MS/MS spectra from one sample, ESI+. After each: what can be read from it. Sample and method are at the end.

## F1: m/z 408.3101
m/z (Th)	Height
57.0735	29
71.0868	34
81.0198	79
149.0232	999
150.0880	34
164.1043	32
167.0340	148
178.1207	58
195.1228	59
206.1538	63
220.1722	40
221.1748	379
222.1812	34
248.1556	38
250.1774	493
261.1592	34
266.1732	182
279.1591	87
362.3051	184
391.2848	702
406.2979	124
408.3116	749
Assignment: C24H42NO4+; most likely C24H38O4 as [M+NH4]+. No structure assigned. Estimated probability 0.85. Retention time: 183 s.
Peaks: 149.0232 C8H5O3+; 167.0340 C8H7O4+; 206.1538 C13H20NO+; 221.1748 C11H25O4+; 279.1591 C16H23O4+; 362.3051 C23H40NO2+ (loss of CH2O2); 391.2848 C24H39O4+ (loss of NH3); 408.3116 C24H42NO4+ (precursor)
Structure candidates for C24H38O4 [M+NH4]+, most likely first: Bis(2-ethylhexyl) terephthalate, CCCCC(CC)COC(=O)c1ccc(C(=O)OCC(CC)CCCC)cc1 30%; bis(2-ethylhexyl) benzene-1,3-dicarboxylate, CCCCC(CC)COC(=O)c1cccc(C(=O)OCC(CC)CCCC)c1 9%; dioctyl benzene-1,4-dicarboxylate, CCCCCCCCOC(=O)c1ccc(C(=O)OCCCCCCCC)cc1 6%; bis(6-methylheptyl) benzene-1,3-dicarboxylate, CC(C)CCCCCOC(=O)c1cccc(C(=O)OCCCCCC(C)C)c1 4%; dioctyl benzene-1,3-dicarboxylate, CCCCCCCCOC(=O)c1cccc(C(=O)OCCCCCCCC)c1 4%; something else 47%

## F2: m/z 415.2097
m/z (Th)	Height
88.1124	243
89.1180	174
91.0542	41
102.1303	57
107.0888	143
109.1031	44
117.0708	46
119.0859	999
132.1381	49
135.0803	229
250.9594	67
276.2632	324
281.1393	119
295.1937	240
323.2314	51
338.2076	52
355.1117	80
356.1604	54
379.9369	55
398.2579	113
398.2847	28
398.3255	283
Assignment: Ion formula C22H32NaO6+; adduct and structure open. Retention time: 183 s.

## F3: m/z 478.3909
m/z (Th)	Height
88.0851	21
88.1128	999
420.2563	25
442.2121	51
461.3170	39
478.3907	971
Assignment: Tentative composition C29H52NO4+. Likely class: Steroids and steroid derivatives. Estimated probability 0.72. Retention time: 184 s.
Peaks: 88.1128 C5H14N+; 478.3907 C29H52NO4+ (precursor)

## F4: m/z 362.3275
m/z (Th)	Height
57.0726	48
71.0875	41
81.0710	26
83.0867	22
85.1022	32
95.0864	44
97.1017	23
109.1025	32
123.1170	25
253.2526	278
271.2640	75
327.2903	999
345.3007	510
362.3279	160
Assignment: Likely the lipid MG 17:0 (C20H40O4, [M+NH4]+). Estimated probability 0.83. Retention time: 185 s.
Peaks: 95.0864 C7H11+; 253.2526 C17H33O+; 271.2640 C17H35O2+ (loss of C3H9NO2); 327.2903 C20H39O3+ (loss of H2O + NH3); 345.3007 C20H41O4+ (loss of NH3); 362.3279 C20H44NO4+ (precursor)

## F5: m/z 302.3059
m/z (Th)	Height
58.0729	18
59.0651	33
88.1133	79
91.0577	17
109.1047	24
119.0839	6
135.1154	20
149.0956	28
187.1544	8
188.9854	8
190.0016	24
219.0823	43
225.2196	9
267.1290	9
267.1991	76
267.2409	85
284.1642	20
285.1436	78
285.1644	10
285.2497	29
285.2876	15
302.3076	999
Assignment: Tentative composition C18H40NO2+. Retention time: 188 s.

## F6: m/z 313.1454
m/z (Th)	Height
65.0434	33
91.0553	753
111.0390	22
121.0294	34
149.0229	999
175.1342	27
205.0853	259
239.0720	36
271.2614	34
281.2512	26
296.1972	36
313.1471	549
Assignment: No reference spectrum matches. Ranked ion formulas (unconfirmed): C19H21O4+, score 0.55. Top candidate: [M+H]+ of C19H20O4. Assuming C19H21O4+: main product ions: 205.0853 C12H13O3+, 149.0229 C8H5O3+, 91.0553 C7H7+. Retention time: 188 s.

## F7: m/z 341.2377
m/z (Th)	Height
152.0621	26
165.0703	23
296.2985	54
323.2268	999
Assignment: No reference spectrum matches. Ranked ion formulas (unconfirmed): C17H33N4OS+, score 0.50. Precursor loses H2O to 323.2268. Retention time: 188 s.

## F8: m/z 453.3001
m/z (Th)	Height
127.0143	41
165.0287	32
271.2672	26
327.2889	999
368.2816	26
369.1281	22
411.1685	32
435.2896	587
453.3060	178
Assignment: C22H46O7P+; most likely C22H45O7P as [M+H]+. No structure assigned. Likely class: Glycerophospholipids. Estimated probability 0.84. Retention time: 189 s.
Peaks: 327.2889 C20H39O3+; 435.2896 C22H44O6P+ (loss of H2O)
Structure candidates for C22H45O7P [M+H]+, most likely first: CCCCCCCCCCCCCCCCC(=O)OCC(O)COP(=O)(OC)OC (in silico) 15%; something else 85%

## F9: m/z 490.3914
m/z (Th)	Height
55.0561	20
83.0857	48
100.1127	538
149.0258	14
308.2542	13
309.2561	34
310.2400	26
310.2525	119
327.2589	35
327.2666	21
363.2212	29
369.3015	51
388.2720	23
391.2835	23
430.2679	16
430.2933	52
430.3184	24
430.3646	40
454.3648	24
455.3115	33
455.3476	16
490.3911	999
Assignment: Tentative composition C30H52NO4+. Estimated probability 0.80. Retention time: 189 s.
Peaks: 83.0857 C6H11+; 100.1127 C6H14N+; 310.2400 C18H32NO3+; 369.3015 C22H41O4+; 391.2835 C24H39O4+ (loss of C6H13N); 490.3911 C30H52NO4+ (precursor)
Structure candidates for C30H51NO4 [M+H]+, most likely first: CC(CCC(=O)NC1CCCCC1)C1CCC2C3C(O)CC4CC(O)CCC4(C)C3CC(O)C12C 8%; CC1CCCN(C(=O)CCC(C)C2CCC3C4C(O)CC5CC(O)CCC5(C)C4CC(O)C23C)C1 7%; CCOC(=O)C1CCC2C3CCC4CC(O)C(OCC)CC4(C)C3C(NC3CCCCC3)CC12C 3%; something else 82%

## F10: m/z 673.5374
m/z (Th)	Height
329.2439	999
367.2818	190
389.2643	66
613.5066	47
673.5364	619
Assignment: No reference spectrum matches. Ranked ion formulas (unconfirmed): C37H73N2O8+, score 0.24. Retention time: 189 s.

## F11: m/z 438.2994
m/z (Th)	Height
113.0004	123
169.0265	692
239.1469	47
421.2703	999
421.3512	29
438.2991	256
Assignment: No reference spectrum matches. Ranked ion formulas (unconfirmed): C21H45NO6P+, score 0.70; C26H41NNaO3+, score 0.16. Assuming C21H45NO6P+: assigned ions: 421.2703 C21H42O6P+, 169.0265 C4H10O5P+, 113.0004 CH6O4P+. Retention time: 191 s.

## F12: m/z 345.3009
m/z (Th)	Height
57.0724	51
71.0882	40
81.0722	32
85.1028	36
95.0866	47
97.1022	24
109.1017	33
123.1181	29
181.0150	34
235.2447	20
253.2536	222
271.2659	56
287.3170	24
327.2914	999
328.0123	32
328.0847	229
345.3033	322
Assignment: Tentatively the lipid MG 17:0 (C20H40O4, [M+H]+). A better scan would help confirm this. Estimated probability 0.50. Retention time: 193 s.
Peaks: 95.0866 C7H11+; 253.2536 C17H33O+ (loss of C3H8O3); 327.2914 C20H39O3+ (loss of H2O); 345.3033 C20H41O4+ (precursor)

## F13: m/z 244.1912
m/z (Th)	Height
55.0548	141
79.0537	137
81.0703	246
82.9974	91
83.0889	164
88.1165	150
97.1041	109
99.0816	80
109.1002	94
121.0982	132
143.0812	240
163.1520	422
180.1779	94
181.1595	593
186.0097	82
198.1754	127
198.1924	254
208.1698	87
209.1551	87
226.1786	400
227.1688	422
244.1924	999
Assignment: Ion formula C13H26NO3+; adduct and structure open. A better scan would help confirm this. Retention time: 198 s.

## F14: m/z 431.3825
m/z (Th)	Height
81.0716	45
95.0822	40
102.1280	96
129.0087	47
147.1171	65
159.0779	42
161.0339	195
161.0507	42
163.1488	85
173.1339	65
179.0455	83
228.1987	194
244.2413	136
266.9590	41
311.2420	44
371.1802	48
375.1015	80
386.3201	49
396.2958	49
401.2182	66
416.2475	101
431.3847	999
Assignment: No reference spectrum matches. No confident formula. By mass alone: 173.1339 C13H17+, 163.1488 C12H19+, 147.1171 C11H15+, 102.1280 C6H16N+. Retention time: 198 s.

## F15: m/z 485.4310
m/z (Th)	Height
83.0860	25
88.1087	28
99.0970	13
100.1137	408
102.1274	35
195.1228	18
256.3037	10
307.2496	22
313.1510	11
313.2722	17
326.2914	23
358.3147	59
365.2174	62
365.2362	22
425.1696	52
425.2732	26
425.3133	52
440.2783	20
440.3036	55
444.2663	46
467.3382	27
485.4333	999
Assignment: Tentative composition C28H57N2O4+. A better scan would help confirm this. Retention time: 199 s.

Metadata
Source: Rattus norvegicus
Sample metadata: sex: Male; method: RP LC-QTOF; treatment: untrained control; strain: low capacity runner (LCR); time: 126 week of age; material: plasma
Project: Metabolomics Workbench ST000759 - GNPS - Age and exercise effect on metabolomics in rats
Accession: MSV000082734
